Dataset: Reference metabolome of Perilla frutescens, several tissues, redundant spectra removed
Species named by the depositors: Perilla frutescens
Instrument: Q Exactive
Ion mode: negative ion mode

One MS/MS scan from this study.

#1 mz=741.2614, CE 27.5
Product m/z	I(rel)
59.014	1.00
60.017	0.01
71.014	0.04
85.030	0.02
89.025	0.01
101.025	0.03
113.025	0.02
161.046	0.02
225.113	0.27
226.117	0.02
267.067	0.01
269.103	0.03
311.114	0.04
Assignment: Ion formula probably C34H45O18-.
Peak formulas, by exact mass: 225.113 C12H17O4- | 71.014 C3H3O2- | 59.014 C2H3O2-
